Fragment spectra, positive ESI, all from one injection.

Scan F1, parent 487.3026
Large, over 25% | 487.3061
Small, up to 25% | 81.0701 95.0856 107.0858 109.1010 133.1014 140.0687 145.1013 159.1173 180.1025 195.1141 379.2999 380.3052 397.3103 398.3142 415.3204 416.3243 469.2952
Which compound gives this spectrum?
By mass alone: 159.1173 C12H15+, 145.1013 C11H13+, 133.1014 C10H13+, 109.1010 C8H13+, 107.0858 C8H11+, 95.0856 C7H11+, 81.0701 C6H9+. Observed at 4.0 min.

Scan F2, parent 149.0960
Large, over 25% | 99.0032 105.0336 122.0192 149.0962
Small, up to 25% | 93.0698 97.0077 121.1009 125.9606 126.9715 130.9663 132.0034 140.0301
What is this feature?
The ion is C10H13O+. Observed at 4.0 min.

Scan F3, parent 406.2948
Large, over 25% | 388.2878 406.2958 [C24H40NO4+ (precursor)]
Small, up to 25% | 93.0698 [C7H9+] 95.0855 [C7H11+] 99.0442 [C5H7O2+] 133.1008 [C10H13+] 145.1010 [C11H13+] 147.1169 [C11H15+] 157.1007 [C12H13+] 159.1172 [C12H15+] 175.1117 [C12H15O+] 351.2328 353.2479 [C24H33O2+ loss of 2 H2O + NH3] 369.2404 370.2743 [C24H36NO2+ loss of 2 H2O] 371.2570 [C24H35O3+ loss of H2O + NH3] 387.2534 389.2913
Best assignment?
Ion C24H40NO4+, likely [M+NH4]+ of C24H36O4; structure open. Class: Steroids and steroid derivatives. This scan alone may not settle the call. Confidence 0.77. Observed at 3.9 min.

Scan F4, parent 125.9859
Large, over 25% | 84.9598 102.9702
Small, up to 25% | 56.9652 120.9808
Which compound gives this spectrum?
Probably not a sample metabolite as such: calcium adduct ion, CaC3H4NO2+. Confidence 0.65. Observed at 3.9 min.

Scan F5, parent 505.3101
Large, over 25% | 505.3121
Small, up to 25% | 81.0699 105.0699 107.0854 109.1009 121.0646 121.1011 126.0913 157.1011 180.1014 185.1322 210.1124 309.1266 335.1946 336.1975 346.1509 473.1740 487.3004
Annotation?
Mass differences fit H2O to 487.3004. By mass alone: 157.1011 C12H13+, 126.0913 C7H12NO+, 121.1011 C9H13+, 121.0646 C8H9O+, 109.1009 C8H13+, 107.0854 C8H11+, 105.0699 C8H9+, 81.0699 C6H9+. Ranked ion formulas (unconfirmed): C24H45N2O9+ 0.44. Observed at 3.8 min.

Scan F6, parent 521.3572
Large, over 25% | 81.0700 [C6H9+] 84.0809 [C5H10N+] 107.0855 [C8H11+] 109.1012 [C8H13+] 121.1013 [C9H13+] 129.1022 [C6H13N2O+] 130.0862 [C6H12NO2+] 147.1121 [C6H15N2O2+] 161.1324 [C12H17+] 390.3006 [C24H40NO3+] 438.2986 [C28H40NO3+ loss of CH9NO3] 485.3787 503.3817
Small, up to 25% | 83.0604 [C4H7N2+] 136.0756 [C8H10NO+] 145.1005 [C11H13+] 339.2689 [C24H35O+] 481.1844
Identity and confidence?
Best ion formula, uncertain: C29H49N2O6+. Confidence 0.80. Observed at 4.0 min.

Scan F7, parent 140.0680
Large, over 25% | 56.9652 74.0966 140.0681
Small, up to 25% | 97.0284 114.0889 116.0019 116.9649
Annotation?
Not annotated. Observed at 4.0 min.

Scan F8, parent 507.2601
Large, over 25% | 171.0916 [C11H11N2+] 180.1019 [C10H14NO2+] 309.1588 [C19H21N2O2+]
Small, up to 25% | 126.0914 [C7H12NO+] 154.0648 [C11H8N+] 159.1170 [C12H15+] 172.0949 178.0861 [C10H12NO2+] 203.0811 [C11H11N2O2+] 215.0815 [C12H11N2O2+] 235.1230 [C16H15N2+] 249.1379 [C17H17N2+] 307.1435 [C19H19N2O2+] 308.1501 [C16H22NO5+] 382.1759 [C21H24N3O4+] 434.2430 [C26H32N3O3+ loss of C2H3NO2] 483.2302 507.2607 [C28H35N4O5+ (precursor)]
Identity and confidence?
Best ion formula, uncertain: C28H35N4O5+. Confidence 0.54. Observed at 4.0 min.

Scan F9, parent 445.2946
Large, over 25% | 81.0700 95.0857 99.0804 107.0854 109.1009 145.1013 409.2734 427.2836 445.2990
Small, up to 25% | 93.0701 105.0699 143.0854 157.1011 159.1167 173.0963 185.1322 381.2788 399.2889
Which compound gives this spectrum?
Mass differences fit H2O to 427.2836, 2 H2O to 409.2734, CH2O2 to 399.2889, CH2O2 + H2O to 381.2788. Ranked ion formulas (unconfirmed): C27H41O5+ 0.97. Assuming C27H41O5+: assigned ions: 427.2836 C27H39O4+, 409.2734 C27H37O3+, 399.2889 C26H39O3+, 381.2788 C26H37O2+, 185.1322 C14H17+, 173.0963 C12H13O+, 159.1167 C12H15+, 157.1011 C12H13+, 145.1013 C11H13+, 143.0854 C11H11+, 109.1009 C8H13+, 107.0854 C8H11+, 105.0699 C8H9+, 99.0804 C6H11O+, 95.0857 C7H11+, 93.0701 C7H9+, 81.0700 C6H9+. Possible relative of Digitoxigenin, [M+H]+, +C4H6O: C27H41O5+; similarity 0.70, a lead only. Observed at 3.8 min.

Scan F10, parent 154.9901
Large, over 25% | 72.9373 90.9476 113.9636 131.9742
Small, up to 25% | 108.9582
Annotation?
Likely inorganic or metal-containing ion. Confidence 0.80. Observed at 3.8 min.

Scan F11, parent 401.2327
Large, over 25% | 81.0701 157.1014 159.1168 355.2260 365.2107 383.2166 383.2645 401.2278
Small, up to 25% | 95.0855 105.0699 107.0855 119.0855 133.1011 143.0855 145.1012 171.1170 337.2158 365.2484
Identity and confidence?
Mass differences fit 2 H2O to 365.2107, CH2O2 + H2O to 337.2158. By mass alone: 171.1170 C13H15+, 159.1168 C12H15+, 157.1014 C12H13+, 145.1012 C11H13+, 143.0855 C11H11+, 133.1011 C10H13+, 119.0855 C9H11+, 107.0855 C8H11+, 105.0699 C8H9+, 95.0855 C7H11+, 81.0701 C6H9+. Observed at 4.0 min.

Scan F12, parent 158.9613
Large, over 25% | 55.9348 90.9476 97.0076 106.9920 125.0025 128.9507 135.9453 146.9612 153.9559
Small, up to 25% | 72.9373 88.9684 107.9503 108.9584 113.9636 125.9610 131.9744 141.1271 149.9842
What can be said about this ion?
Likely inorganic or metal-containing ion. Confidence 0.80. Observed at 3.8 min.

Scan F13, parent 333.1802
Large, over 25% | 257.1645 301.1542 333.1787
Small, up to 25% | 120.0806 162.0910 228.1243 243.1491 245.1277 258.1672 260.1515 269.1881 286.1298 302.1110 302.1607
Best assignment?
Mass differences fit CH4O to 301.1542. Ranked ion formulas (unconfirmed): C18H25N2O4+ 0.58. Top candidate: [M+H]+ of C18H24N2O4. Assuming C18H25N2O4+: fragments: 301.1542 C17H21N2O3+, 257.1645 C16H21N2O+, 245.1277 C14H17N2O2+, 243.1491 C15H19N2O+, 162.0910 C10H12NO+, 120.0806 C8H10N+. Observed at 3.9 min.

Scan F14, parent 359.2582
Large, over 25% | 95.0855 [C7H11+] 195.1169 [C15H15+] 234.1123 296.1750 341.2480 [C23H33O2+ loss of H2O]
Small, up to 25% | 81.0700 [C6H9+] 93.0696 [C7H9+] 105.0698 [C8H9+] 107.0856 [C8H11+] 119.0857 [C9H11+] 121.1011 [C9H13+] 133.1010 [C10H13+] 159.1165 [C12H15+] 173.1326 [C13H17+] 235.1166 235.1478 323.2360 [C23H31O+ loss of 2 H2O] 359.2584 [C23H35O3+ (precursor)]
What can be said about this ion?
The ion is C23H35O3+. Confidence 0.94. Observed at 3.9 min.
Possible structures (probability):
- Nor-3k, 7a-COOH, CC(CC(=O)O)C1CCC2C3C(O)CC4CC(=O)CCC4(C)C3CCC12C as [M+H-H2O]+, p=30%
- CC12CCC(O)CC1CCC1C2CCC23CC4COC4C(=O)C2CCC13 as [M+H]+, p=10%
- CC(CC(=O)O)C1CCC2C3C=CC4CC(O)CCC4(C)C3CC(O)C12C as [M+H-H2O]+, p=9%
- Norcholic acid, CC(CC(=O)O)C1CCC2C3C(O)CC4CC(O)CCC4(C)C3CC(O)C12C as [M+H-2H2O]+, p=5%
- CC12CCC(=O)CC1CCC1C2CCC2(C)C1CCC21CCCC(=O)O1 as [M+H]+, p=5%
- not listed, p=41%

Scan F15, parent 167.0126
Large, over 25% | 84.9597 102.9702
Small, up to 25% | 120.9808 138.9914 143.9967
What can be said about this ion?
Likely inorganic or metal-containing ion. Confidence 0.80. Observed at 3.8 min.

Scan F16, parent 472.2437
Large, over 25% | 180.1019 [C10H14NO2+] 303.1695 [C17H23N2O3+] 347.1602 [C18H23N2O5+]
Small, up to 25% | 124.0756 [C7H10NO+] 168.0651 [C8H10NO3+] 181.1056 472.2367
Annotation?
Best ion formula, uncertain: C25H34N3O6+. This ion alone may not settle the call. Confidence 0.85. Observed at 3.8 min.

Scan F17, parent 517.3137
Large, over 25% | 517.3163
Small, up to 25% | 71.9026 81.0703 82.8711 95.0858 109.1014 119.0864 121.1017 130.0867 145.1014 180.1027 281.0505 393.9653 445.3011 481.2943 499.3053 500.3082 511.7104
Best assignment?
Best ion formula, uncertain: C28H46NaO7+. Observed at 3.9 min.

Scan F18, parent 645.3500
Large, over 25% | 196.0969 [C10H14NO3+] 377.1704 [C19H25N2O6+] 466.2336 [C26H32N3O5+] 484.2431 [C26H34N3O6+] 502.2556 [C26H36N3O7+]
Small, up to 25% | 72.0811 [C4H10N+] 86.0964 [C5H12N+] 140.0687 164.0698 [C9H10NO2+] 166.0859 [C9H12NO2+] 180.1022 [C10H14NO2+] 182.0823 299.1402 [C17H19N2O3+] 359.1595 [C19H23N2O5+] 378.1739 470.9845 503.2614 591.3164 [C33H43N4O6+ loss of 3 H2O]
Identity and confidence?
Ion C33H49N4O9+, likely [M+H]+ of C33H48N4O9; structure open. Confidence 0.74. Observed at 3.8 min.

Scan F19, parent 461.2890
Large, over 25% | 81.0700 [C6H9+] 95.0855 [C7H11+] 99.0804 [C6H11O+] 109.1012 [C8H13+] 276.1223 401.2070 425.2607 443.2703
Small, up to 25% | 93.0697 [C7H9+] 107.0851 [C8H11+] 133.1010 [C10H13+] 145.1008 [C11H13+] 147.1166 [C11H15+] 173.0960 [C12H13O+] 258.1123 327.2324 [C22H31O2+] 336.1425 397.2732 [C26H37O3+ loss of CH2O2 + H2O]
Best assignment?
The ion is C27H41O6+. This scan alone may not settle the call. Confidence 0.93. Observed at 3.9 min.
Possible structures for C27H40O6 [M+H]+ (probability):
- Lucidenic acid N, CC(CCC(=O)O)C1CC(=O)C2(C)C3=C(C(=O)CC12C)C1(C)CCC(O)C(C)(C)C1CC3O, p=11%
- not listed, p=89%

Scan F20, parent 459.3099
Large, over 25% | 69.0702 [C5H9+] 81.0700 [C6H9+] 93.0698 [C7H9+] 95.0854 [C7H11+] 99.0803 [C6H11O+] 107.0854 [C8H11+] 109.1012 [C8H13+] 119.0855 [C9H11+] 275.1643 [C17H23O3+] 423.2938 441.3081
Small, up to 25% | 85.0648 [C5H9O+] 123.0806 [C8H11O+] 133.1011 [C10H13+] 145.1008 [C11H13+] 149.1328 [C11H17+] 157.1015 [C12H13+] 345.2413 [C22H33O3+]
Best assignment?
Best ion formula, uncertain: C28H43O5+. This scan alone may not settle the call. Confidence 0.85. Observed at 3.9 min.

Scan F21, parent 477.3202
Large, over 25% | 81.0700 [C6H9+] 107.0855 [C8H11+] 109.1012 [C8H13+] 441.3039 459.3207 477.3172 [C26H46NaO6+ (precursor)]
Small, up to 25% | 69.0702 [C5H9+] 93.0698 [C7H9+] 95.0855 [C7H11+] 99.0803 [C6H11O+] 119.0855 [C9H11+] 121.1010 [C9H13+] 123.0805 [C8H11O+] 133.1012 [C10H13+] 145.1011 [C11H13+] 147.1168 [C11H15+] 157.1012 [C12H13+] 423.2967
Best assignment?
Ion C26H46NaO6+, likely [M+Na]+ of C26H46O6; structure open. Class: Steroids and steroid derivatives. This ion alone may not settle the call. Confidence 0.87. Observed at 3.9 min.

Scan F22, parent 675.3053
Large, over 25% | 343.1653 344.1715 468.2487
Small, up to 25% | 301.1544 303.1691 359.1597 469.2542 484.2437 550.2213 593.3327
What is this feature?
Ranked ion formulas (unconfirmed): C37H47N4O4S2+ 0.10. Observed at 3.8 min.

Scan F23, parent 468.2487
Large, over 25% | 81.0699 [C6H9+] 95.0855 [C7H11+] 107.0854 [C8H11+] 109.1012 [C8H13+] 119.0856 [C9H11+] 120.0812 [C8H10N+] 157.1011 [C12H13+] 168.1020 [C9H14NO2+] 180.1020 [C10H14NO2+] 194.1050 [C10H14N2O2+•] 251.1792 [C19H23+] 325.1540 [C19H21N2O3+] 343.1654 [C19H23N2O4+] 351.2319 [C24H31O2+] 395.2957 413.3047 414.3103 468.2472 [C26H34N3O5+ (precursor)]
What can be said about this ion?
Best ion formula, uncertain: C26H34N3O5+. This scan alone may not settle the call. Confidence 0.75. Observed at 3.8 min.

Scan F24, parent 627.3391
Large, over 25% | 377.1705 [C19H25N2O6+] 502.2543 [C26H36N3O7+]
Small, up to 25% | 180.1017 [C10H14NO2+] 319.1671 344.1754 [C22H22N3O+] 359.1613 [C19H23N2O5+] 378.1724 466.2343 [C26H32N3O5+] 484.2449 [C26H34N3O6+] 591.3160 [C33H43N4O6+ loss of 2 H2O] 627.3455 [C33H47N4O8+ (precursor)]
What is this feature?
Best ion formula, uncertain: C33H47N4O8+. Confidence 0.63. Observed at 3.8 min.

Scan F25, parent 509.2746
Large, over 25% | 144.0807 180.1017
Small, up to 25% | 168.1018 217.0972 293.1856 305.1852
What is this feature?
By mass alone: 144.0807 C10H10N+. Ranked ion formulas (unconfirmed): C28H37N4O5+ 0.15. Observed at 3.9 min.

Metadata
Source: Rattus norvegicus
Instrument: maXis
Method: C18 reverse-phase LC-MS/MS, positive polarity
Material: feces
Project: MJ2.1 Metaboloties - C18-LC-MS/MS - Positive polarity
